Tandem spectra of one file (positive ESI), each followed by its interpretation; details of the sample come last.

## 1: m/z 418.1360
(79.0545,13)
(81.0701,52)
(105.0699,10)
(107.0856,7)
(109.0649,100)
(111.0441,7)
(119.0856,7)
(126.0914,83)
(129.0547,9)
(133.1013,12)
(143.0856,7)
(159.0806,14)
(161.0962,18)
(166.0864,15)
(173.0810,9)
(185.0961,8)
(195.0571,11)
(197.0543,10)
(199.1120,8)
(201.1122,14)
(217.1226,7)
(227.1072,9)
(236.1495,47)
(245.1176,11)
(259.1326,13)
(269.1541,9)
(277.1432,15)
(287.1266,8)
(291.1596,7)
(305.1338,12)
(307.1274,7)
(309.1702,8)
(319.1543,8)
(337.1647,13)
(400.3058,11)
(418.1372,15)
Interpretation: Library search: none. No confident formula. By mass alone: 173.0810 C8H13O4+, 166.0864 C9H12NO2+, 143.0856 C11H11+, 133.1013 C10H13+, 129.0547 C6H9O3+, 126.0914 C7H12NO+, 119.0856 C9H11+, 111.0441 C6H7O2+, 109.0649 C7H9O+, 107.0856 C8H11+, 105.0699 C8H9+, 81.0701 C6H9+, 79.0545 C6H7+. Observed at 557 s.

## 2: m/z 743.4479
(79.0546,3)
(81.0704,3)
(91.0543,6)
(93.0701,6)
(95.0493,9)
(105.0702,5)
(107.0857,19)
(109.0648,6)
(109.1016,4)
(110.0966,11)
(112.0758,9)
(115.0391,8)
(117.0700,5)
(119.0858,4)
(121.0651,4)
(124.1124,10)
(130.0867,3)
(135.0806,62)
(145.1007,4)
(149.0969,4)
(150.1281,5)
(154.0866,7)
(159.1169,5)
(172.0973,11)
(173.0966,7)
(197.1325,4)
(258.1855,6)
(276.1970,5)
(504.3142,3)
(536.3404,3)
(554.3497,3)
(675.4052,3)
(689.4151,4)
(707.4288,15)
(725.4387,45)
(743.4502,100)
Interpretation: Best ion formula, uncertain: C41H63N2O10+. Observed at 411 s.
Assigned peaks: 79.0546 C6H7+; 81.0704 C6H9+; 91.0543 C7H7+; 93.0701 C7H9+; 95.0493 C6H7O+; 105.0702 C8H9+; 107.0857 C8H11+; 109.0648 C7H9O+; 109.1016 C8H13+; 110.0966 C7H12N+; 112.0758 C6H10NO+; 115.0391 C5H7O3+; 117.0700 C9H9+; 119.0858 C9H11+; 121.0651 C8H9O+; 124.1124 C8H14N+; 130.0867 C6H12NO2+; 135.0806 C9H11O+; 145.1007 C11H13+; 149.0969 C10H13O+; 150.1281 C10H16N+; 154.0866 C8H12NO2+; 159.1169 C12H15+; 172.0973 C8H14NO3+; 173.0966 C12H13O+; 197.1325 C15H17+; 258.1855 C17H24NO+; 276.1970 C17H26NO2+; 554.3497 C33H48NO6+; 689.4151 C41H57N2O7+ (loss of 3 H2O); 707.4288 C41H59N2O8+ (loss of 2 H2O); 725.4387 C41H61N2O9+ (loss of H2O); 743.4502 C41H63N2O10+ (precursor)

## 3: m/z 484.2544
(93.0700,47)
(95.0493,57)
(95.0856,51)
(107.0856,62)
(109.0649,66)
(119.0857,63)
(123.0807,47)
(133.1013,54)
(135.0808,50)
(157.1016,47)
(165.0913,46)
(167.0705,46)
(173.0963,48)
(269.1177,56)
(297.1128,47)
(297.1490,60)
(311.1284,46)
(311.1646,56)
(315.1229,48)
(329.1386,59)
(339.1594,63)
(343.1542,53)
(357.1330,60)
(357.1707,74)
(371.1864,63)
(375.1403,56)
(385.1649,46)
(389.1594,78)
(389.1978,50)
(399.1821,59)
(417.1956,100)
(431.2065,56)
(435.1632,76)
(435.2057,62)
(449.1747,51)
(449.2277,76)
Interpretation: C24H38NO9+; most likely C24H34O9 as [M+NH4]+. No structure assigned. Observed at 496 s.
Assigned peaks: 93.0700 C7H9+; 95.0493 C6H7O+; 95.0856 C7H11+; 107.0856 C8H11+; 109.0649 C7H9O+; 119.0857 C9H11+; 123.0807 C8H11O+; 133.1013 C10H13+; 135.0808 C9H11O+; 157.1016 C12H13+; 165.0913 C10H13O2+; 167.0705 C9H11O3+; 173.0963 C12H13O+; 339.1594 C21H23O4+; 357.1707 C21H25O5+; 371.1864 C22H27O5+; 385.1649 C22H25O6+ (loss of C2H13NO3); 389.1594 C21H25O7+ (loss of C3H13NO2); 431.2065 C24H31O7+ (loss of 2 H2O + NH3)

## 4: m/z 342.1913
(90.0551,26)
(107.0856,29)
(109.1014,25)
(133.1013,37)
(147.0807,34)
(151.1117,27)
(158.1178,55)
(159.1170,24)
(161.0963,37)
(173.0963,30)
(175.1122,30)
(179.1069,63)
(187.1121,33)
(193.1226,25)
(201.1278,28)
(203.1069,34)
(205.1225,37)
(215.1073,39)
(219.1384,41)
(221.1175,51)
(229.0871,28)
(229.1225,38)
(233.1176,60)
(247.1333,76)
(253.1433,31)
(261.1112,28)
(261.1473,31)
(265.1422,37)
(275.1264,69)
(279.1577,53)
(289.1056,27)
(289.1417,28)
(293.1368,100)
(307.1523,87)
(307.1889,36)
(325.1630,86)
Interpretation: Ion formula C17H28NO6+; adduct and structure open. Observed at 476 s.
Assigned peaks: 107.0856 C8H11+; 109.1014 C8H13+; 133.1013 C10H13+; 147.0807 C10H11O+; 151.1117 C10H15O+; 158.1178 C8H16NO2+; 159.1170 C12H15+; 161.0963 C11H13O+; 173.0963 C12H13O+; 175.1122 C12H15O+; 179.1069 C11H15O2+; 187.1121 C13H15O+; 193.1226 C12H17O2+; 201.1278 C14H17O+; 205.1225 C13H17O2+; 215.1073 C14H15O2+; 219.1384 C14H19O2+; 221.1175 C13H17O3+; 229.0871 C14H13O3+; 229.1225 C15H17O2+; 233.1176 C14H17O3+; 247.1333 C15H19O3+ (loss of C2H9NO3); 253.1433 C14H21O4+ (loss of C3H7NO2)

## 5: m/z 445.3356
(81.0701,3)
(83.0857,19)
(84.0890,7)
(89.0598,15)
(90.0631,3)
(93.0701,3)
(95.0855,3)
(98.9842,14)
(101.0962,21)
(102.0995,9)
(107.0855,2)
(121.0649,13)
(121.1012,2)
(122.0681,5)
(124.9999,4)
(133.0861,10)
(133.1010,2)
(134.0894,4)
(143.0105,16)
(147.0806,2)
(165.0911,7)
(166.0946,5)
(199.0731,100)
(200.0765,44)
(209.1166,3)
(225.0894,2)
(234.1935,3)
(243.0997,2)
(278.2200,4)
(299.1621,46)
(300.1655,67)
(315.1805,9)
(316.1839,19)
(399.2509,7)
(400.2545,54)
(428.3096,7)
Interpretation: Ion formula C24H46NO6+; adduct and structure open. What was isolated is the M+1 isotope of that ion. Observed at 631 s.

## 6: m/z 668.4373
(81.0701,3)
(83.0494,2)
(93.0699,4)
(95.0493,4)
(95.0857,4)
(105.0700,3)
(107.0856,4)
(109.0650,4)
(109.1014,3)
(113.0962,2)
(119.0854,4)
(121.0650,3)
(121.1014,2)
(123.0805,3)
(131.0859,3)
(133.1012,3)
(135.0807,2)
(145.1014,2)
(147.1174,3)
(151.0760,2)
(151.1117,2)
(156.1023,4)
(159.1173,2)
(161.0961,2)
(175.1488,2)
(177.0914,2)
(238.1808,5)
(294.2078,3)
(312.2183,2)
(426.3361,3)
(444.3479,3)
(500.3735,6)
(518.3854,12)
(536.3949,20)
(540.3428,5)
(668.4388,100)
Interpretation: Best ion formula, uncertain: C36H62NO10+. Observed at 533 s.
Assigned peaks: 81.0701 C6H9+; 83.0494 C5H7O+; 93.0699 C7H9+; 95.0493 C6H7O+; 95.0857 C7H11+; 105.0700 C8H9+; 107.0856 C8H11+; 109.0650 C7H9O+; 109.1014 C8H13+; 113.0962 C7H13O+; 119.0854 C9H11+; 121.0650 C8H9O+; 121.1014 C9H13+; 123.0805 C8H11O+; 131.0859 C10H11+; 133.1012 C10H13+; 135.0807 C9H11O+; 145.1014 C11H13+; 147.1174 C11H15+; 151.0760 C9H11O2+; 151.1117 C10H15O+; 156.1023 C8H14NO2+; 159.1173 C12H15+; 161.0961 C11H13O+; 175.1488 C13H19+; 177.0914 C11H13O2+; 238.1808 C14H24NO2+; 312.2183 C17H30NO4+; 426.3361 C28H44NO2+; 444.3479 C28H46NO3+; 500.3735 C31H50NO4+; 518.3854 C31H52NO5+; 536.3949 C31H54NO6+; 668.4388 C36H62NO10+ (precursor)

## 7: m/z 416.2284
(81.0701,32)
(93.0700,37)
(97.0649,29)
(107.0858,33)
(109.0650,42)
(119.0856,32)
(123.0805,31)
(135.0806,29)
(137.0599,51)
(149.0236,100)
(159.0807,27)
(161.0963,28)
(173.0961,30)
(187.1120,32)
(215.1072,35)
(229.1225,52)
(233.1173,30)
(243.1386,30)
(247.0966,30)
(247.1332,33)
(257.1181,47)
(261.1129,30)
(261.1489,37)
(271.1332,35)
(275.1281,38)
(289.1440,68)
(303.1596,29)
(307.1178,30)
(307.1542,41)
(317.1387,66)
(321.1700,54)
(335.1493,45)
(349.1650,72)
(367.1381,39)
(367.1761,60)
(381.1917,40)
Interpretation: C20H34NO8+; most likely C20H30O8 as [M+NH4]+. No structure assigned. Observed at 517 s.
Assigned peaks: 81.0701 C6H9+; 93.0700 C7H9+; 97.0649 C6H9O+; 107.0858 C8H11+; 109.0650 C7H9O+; 119.0856 C9H11+; 123.0805 C8H11O+; 135.0806 C9H11O+; 137.0599 C8H9O2+; 149.0236 C8H5O3+; 159.0807 C11H11O+; 161.0963 C11H13O+; 173.0961 C12H13O+; 187.1120 C13H15O+; 215.1072 C14H15O2+; 271.1332 C17H19O3+; 289.1440 C17H21O4+; 303.1596 C18H23O4+; 307.1542 C17H23O5+; 317.1387 C18H21O5+ (loss of C2H13NO3); 321.1700 C18H25O5+ (loss of C2H9NO3); 335.1493 C18H23O6+ (loss of C2H11NO2); 349.1650 C19H25O6+ (loss of CH9NO2); 367.1761 C19H27O7+ (loss of CH7NO); 381.1917 C20H29O7+ (loss of H2O + NH3)

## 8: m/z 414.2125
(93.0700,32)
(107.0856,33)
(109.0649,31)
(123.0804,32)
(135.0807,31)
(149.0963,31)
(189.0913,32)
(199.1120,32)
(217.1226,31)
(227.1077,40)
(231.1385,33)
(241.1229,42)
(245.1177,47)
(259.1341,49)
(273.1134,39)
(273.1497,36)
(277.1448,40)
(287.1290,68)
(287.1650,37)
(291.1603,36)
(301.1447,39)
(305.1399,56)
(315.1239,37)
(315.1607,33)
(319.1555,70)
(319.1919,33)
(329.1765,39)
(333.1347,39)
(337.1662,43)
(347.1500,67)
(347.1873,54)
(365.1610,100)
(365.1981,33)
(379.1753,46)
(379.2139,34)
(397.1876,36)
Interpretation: C20H32NO8+; most likely C20H28O8 as [M+NH4]+. No structure assigned. Observed at 520 s.
Assigned peaks: 93.0700 C7H9+; 107.0856 C8H11+; 109.0649 C7H9O+; 123.0804 C8H11O+; 135.0807 C9H11O+; 149.0963 C10H13O+; 189.0913 C12H13O2+; 199.1120 C14H15O+; 217.1226 C14H17O2+; 227.1077 C15H15O2+; 231.1385 C15H19O2+; 273.1497 C17H21O3+; 287.1290 C17H19O4+; 287.1650 C18H23O3+; 291.1603 C17H23O4+; 301.1447 C18H21O4+; 315.1239 C18H19O5+ (loss of C2H13NO3); 347.1500 C19H23O6+ (loss of CH9NO2); 379.1753 C20H27O7+ (loss of H2O + NH3)

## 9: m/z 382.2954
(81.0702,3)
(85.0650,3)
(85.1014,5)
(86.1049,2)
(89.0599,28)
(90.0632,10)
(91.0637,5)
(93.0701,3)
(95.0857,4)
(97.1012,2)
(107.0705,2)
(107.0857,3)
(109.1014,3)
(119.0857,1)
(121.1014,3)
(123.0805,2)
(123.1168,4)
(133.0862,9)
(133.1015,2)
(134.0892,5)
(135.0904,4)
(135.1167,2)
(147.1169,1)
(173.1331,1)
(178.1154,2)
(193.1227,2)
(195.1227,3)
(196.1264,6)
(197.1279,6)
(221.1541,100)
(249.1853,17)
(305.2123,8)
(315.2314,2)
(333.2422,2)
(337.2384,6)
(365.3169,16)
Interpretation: C22H40NO4+; most likely C22H36O4 as [M+NH4]+. No structure assigned. Observed at 659 s.
Assigned peaks: 85.1014 C6H13+; 95.0857 C7H11+; 123.1168 C9H15+; 221.1541 C14H21O2+; 249.1853 C16H25O2+; 305.2123 C19H29O3+ (loss of C3H11NO); 337.2384 C20H33O4+ (loss of C2H7N)

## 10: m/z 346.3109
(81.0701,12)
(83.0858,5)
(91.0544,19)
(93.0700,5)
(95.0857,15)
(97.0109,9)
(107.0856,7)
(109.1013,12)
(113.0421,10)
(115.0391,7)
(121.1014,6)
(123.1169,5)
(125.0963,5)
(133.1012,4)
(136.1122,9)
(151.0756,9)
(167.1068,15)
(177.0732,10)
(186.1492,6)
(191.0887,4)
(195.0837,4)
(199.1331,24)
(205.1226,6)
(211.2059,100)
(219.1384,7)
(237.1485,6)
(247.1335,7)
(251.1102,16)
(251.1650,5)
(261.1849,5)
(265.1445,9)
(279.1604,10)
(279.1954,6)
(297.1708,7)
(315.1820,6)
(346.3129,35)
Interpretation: Best ion formula, uncertain: C23H40NO+. Observed at 585 s.
Assigned peaks: 81.0701 C6H9+; 83.0858 C6H11+; 91.0544 C7H7+; 93.0700 C7H9+; 95.0857 C7H11+; 107.0856 C8H11+; 109.1013 C8H13+; 121.1014 C9H13+; 123.1169 C9H15+; 125.0963 C8H13O+; 133.1012 C10H13+; 136.1122 C9H14N+; 211.2059 C14H27O+; 346.3129 C23H40NO+ (precursor)

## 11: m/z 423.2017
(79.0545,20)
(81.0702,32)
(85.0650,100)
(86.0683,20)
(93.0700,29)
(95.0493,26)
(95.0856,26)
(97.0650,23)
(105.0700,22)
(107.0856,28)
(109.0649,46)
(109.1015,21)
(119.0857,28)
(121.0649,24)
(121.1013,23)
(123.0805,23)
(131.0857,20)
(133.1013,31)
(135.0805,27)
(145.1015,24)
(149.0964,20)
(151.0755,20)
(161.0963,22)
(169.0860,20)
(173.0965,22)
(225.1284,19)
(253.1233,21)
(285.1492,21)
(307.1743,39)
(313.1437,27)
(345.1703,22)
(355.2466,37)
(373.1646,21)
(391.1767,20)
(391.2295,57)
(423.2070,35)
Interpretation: Best ion formula, uncertain: C22H31O8+. Observed at 507 s.
Assigned peaks: 79.0545 C6H7+; 81.0702 C6H9+; 85.0650 C5H9O+; 93.0700 C7H9+; 95.0493 C6H7O+; 95.0856 C7H11+; 97.0650 C6H9O+; 105.0700 C8H9+; 107.0856 C8H11+; 109.0649 C7H9O+; 109.1015 C8H13+; 119.0857 C9H11+; 121.0649 C8H9O+; 121.1013 C9H13+; 123.0805 C8H11O+; 131.0857 C10H11+; 133.1013 C10H13+; 135.0805 C9H11O+; 145.1015 C11H13+; 149.0964 C10H13O+; 151.0755 C9H11O2+; 161.0963 C11H13O+; 169.0860 C9H13O3+; 173.0965 C12H13O+; 225.1284 C16H17O+; 285.1492 C18H21O3+; 313.1437 C19H21O4+; 345.1703 C20H25O5+ (loss of C2H6O3); 373.1646 C21H25O6+ (loss of CH6O2); 391.1767 C21H27O7+ (loss of CH4O)

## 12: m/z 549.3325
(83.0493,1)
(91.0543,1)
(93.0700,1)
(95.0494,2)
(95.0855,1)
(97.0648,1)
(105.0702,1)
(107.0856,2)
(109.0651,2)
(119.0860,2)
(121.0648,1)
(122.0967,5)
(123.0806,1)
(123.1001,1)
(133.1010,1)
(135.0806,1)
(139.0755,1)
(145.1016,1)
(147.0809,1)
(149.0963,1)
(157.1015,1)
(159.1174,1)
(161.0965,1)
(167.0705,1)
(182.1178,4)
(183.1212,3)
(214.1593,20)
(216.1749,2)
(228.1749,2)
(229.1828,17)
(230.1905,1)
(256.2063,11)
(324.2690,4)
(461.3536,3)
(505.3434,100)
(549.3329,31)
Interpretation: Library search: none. Candidate ion formulas, none certain: C33H45N2O5+ (score 0.51, explains 94%). If right, neutral C33H44N2O5, [M+H]+. Assuming C33H45N2O5+: fragments: 505.3434 C32H45N2O3+, 324.2690 C23H34N+, 256.2063 C18H26N+, 214.1593 C15H20N+, 182.1178 C10H16NO2+, 122.0967 C8H12N+. Precursor loses CO2 to 505.3434. Observed at 462 s.

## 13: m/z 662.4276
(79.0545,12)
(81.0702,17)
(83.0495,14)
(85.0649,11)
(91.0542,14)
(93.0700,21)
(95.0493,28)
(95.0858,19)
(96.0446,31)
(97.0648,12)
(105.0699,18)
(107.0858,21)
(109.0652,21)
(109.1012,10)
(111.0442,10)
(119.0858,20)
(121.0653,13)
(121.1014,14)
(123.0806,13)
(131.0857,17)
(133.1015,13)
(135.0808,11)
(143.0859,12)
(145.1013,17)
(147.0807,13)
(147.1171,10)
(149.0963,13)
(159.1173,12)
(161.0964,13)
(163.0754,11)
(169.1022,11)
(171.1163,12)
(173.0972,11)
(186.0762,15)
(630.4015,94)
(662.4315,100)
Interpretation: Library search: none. Candidate ion formulas, none certain: C37H60NO9+ (score 0.48, explains 100%). Precursor loses CH4O to 630.4015. By mass alone: 159.1173 C12H15+, 149.0963 C10H13O+, 147.1171 C11H15+, 145.1013 C11H13+, 143.0859 C11H11+, 135.0808 C9H11O+, 133.1015 C10H13+, 131.0857 C10H11+, 123.0806 C8H11O+, 121.1014 C9H13+, 121.0653 C8H9O+, 119.0858 C9H11+, 111.0442 C6H7O2+, 109.1012 C8H13+, 109.0652 C7H9O+, 107.0858 C8H11+, 105.0699 C8H9+, 97.0648 C6H9O+, 96.0446 C5H6NO+, 95.0858 C7H11+, 95.0493 C6H7O+, 93.0700 C7H9+, 91.0542 C7H7+, 85.0649 C5H9O+, 83.0495 C5H7O+, 81.0702 C6H9+, 79.0545 C6H7+. Observed at 572 s.

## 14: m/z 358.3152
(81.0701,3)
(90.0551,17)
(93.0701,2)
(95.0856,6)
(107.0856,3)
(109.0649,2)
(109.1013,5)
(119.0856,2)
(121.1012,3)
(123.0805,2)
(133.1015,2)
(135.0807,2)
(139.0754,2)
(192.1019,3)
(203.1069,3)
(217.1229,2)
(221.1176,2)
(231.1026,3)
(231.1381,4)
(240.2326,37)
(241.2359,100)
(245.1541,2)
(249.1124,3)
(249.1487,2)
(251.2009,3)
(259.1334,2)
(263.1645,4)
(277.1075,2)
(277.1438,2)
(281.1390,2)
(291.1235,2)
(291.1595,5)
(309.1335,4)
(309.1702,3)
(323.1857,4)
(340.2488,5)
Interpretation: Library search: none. No confident formula. By mass alone: 95.0856 C7H11+, 90.0551 C3H8NO2+. Observed at 529 s.

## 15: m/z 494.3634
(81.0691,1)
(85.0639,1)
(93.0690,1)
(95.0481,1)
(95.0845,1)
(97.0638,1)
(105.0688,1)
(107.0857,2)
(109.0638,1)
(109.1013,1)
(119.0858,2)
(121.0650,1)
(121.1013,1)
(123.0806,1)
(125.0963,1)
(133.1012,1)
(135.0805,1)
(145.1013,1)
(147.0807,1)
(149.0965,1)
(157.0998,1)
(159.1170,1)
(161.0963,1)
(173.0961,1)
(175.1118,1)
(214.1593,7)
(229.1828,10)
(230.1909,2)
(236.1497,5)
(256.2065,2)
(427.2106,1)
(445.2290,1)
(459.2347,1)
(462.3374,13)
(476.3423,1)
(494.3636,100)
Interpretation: Best ion formula, uncertain: C32H48NO3+. Observed at 585 s.
Assigned peaks: 81.0691 C6H9+; 85.0639 C5H9O+; 107.0857 C8H11+; 109.1013 C8H13+; 119.0858 C9H11+; 121.0650 C8H9O+; 121.1013 C9H13+; 123.0806 C8H11O+; 125.0963 C8H13O+; 133.1012 C10H13+; 135.0805 C9H11O+; 145.1013 C11H13+; 147.0807 C10H11O+; 149.0965 C10H13O+; 159.1170 C12H15+; 161.0963 C11H13O+; 173.0961 C12H13O+; 175.1118 C12H15O+; 214.1593 C15H20N+; 229.1828 C16H23N+•; 230.1909 C16H24N+; 256.2065 C18H26N+; 462.3374 C31H44NO2+ (loss of CH4O); 494.3636 C32H48NO3+ (precursor)

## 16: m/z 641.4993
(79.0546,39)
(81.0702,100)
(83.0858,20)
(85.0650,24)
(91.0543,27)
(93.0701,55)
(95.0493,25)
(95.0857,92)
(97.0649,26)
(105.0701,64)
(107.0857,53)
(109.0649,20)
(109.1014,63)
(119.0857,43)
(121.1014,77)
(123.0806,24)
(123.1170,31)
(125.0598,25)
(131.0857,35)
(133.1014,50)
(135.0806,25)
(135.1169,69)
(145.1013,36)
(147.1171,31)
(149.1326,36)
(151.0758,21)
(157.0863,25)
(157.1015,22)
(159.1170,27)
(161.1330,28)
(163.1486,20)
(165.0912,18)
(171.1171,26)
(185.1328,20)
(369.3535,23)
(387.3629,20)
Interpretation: C37H69O8+; most likely C37H68O8 as [M+H]+. No structure assigned. Observed at 592 s.
Assigned peaks: 79.0546 C6H7+; 81.0702 C6H9+; 83.0858 C6H11+; 85.0650 C5H9O+; 91.0543 C7H7+; 93.0701 C7H9+; 95.0493 C6H7O+; 95.0857 C7H11+; 97.0649 C6H9O+; 105.0701 C8H9+; 107.0857 C8H11+; 109.0649 C7H9O+; 109.1014 C8H13+; 119.0857 C9H11+; 121.1014 C9H13+; 123.0806 C8H11O+; 123.1170 C9H15+; 125.0598 C7H9O2+; 131.0857 C10H11+; 133.1014 C10H13+; 135.0806 C9H11O+; 135.1169 C10H15+; 145.1013 C11H13+; 147.1171 C11H15+; 149.1326 C11H17+; 151.0758 C9H11O2+; 157.0863 C8H13O3+; 157.1015 C12H13+; 159.1170 C12H15+; 161.1330 C12H17+; 163.1486 C12H19+; 165.0912 C10H13O2+; 171.1171 C13H15+; 185.1328 C14H17+; 387.3629 C27H47O+

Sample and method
Acquired on: Q Exactive
Study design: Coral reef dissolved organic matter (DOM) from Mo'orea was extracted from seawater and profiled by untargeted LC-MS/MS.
Run type: standard
Method: Q Exactive LC-MS/MS, PPL extract
Project: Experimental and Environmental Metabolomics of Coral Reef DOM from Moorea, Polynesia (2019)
